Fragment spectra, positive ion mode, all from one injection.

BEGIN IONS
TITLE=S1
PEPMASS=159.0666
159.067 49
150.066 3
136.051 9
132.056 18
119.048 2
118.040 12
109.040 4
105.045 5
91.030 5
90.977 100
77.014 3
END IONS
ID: Best ion formula, uncertain: C8H7N4+. Some main peaks are unassigned, so the spectrum may be mixed. Eluted at 12.8 min.

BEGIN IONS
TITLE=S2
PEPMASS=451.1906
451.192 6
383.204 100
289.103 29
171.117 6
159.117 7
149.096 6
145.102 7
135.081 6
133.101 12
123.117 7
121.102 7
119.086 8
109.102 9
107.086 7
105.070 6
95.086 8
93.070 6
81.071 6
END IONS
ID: Fragments with one fitting formula: 171.117 C13H15+, 159.117 C12H15+, 149.096 C10H13O+, 145.102 C11H13+, 135.081 C9H11O+, 133.101 C10H13+, 123.117 C9H15+, 121.102 C9H13+, 119.086 C9H11+, 109.102 C8H13+, 107.086 C8H11+, 105.070 C8H9+, 95.086 C7H11+, 93.070 C7H9+, 81.071 C6H9+. Formula: undetermined. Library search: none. Eluted at 10.5 min.

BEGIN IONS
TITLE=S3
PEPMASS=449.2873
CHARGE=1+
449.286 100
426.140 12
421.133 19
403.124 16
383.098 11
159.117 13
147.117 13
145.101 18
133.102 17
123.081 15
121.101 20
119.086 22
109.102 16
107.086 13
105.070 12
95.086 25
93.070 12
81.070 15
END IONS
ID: Best ion formula, uncertain: C24H42NaO6+. Another ion of the same compound would help confirm this. Estimated probability 0.71. Eluted at 10.4 min.
Peaks: 81.070: C6H9+ | 93.070: C7H9+ | 95.086: C7H11+ | 105.070: C8H9+ | 107.086: C8H11+ | 109.102: C8H13+ | 119.086: C9H11+ | 121.101: C9H13+ | 123.081: C8H11O+ | 133.102: C10H13+ | 145.101: C11H13+ | 147.117: C11H15+ | 159.117: C12H15+ | 449.286: C24H42NaO6+ (precursor)

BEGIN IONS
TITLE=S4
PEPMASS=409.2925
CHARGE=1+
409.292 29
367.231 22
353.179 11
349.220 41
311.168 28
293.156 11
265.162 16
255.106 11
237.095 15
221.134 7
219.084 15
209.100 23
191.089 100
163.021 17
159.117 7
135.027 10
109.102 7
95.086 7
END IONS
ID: Fragments with one fitting formula: 159.117 C12H15+, 109.102 C8H13+, 95.086 C7H11+. Formula: undetermined. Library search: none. Eluted at 10.8 min.

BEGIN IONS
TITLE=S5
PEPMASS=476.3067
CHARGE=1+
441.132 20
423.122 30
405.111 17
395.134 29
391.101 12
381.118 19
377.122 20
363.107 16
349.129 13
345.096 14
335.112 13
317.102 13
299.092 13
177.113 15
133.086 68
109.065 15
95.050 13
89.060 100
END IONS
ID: [M+NH4]+ of C20H42O11, probably decaethylene glycol, OCCOCCOCCOCCOCCOCCOCCOCCOCCOCCO. Eluted at 4.1 min.

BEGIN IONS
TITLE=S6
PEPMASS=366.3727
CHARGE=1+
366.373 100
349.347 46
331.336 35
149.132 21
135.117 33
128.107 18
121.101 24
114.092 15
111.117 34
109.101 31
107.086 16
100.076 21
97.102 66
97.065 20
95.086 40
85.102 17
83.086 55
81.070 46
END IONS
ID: C24H48NO+; most likely C24H47NO as [M+H]+. No structure assigned. Estimated probability 0.92. Eluted at 11.3 min.
Peaks: 81.070: C6H9+ | 83.086: C6H11+ | 85.102: C6H13+ | 95.086: C7H11+ | 97.065: C6H9O+ | 97.102: C7H13+ | 100.076: C5H10NO+ | 107.086: C8H11+ | 109.101: C8H13+ | 111.117: C8H15+ | 114.092: C6H12NO+ | 121.101: C9H13+ | 128.107: C7H14NO+ | 135.117: C10H15+ | 149.132: C11H17+ | 331.336: C24H43+ (H2O + NH3 lost) | 349.347: C24H45O+ (NH3 lost) | 366.373: C24H48NO+ (precursor)

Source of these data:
Source given for the study: environmental samples
Instrument: Q Exactive
Preparation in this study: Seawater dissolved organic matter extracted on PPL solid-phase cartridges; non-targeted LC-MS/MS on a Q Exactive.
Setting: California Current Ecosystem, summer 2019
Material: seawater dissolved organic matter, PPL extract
Extract: PPL solid-phase extraction
Study: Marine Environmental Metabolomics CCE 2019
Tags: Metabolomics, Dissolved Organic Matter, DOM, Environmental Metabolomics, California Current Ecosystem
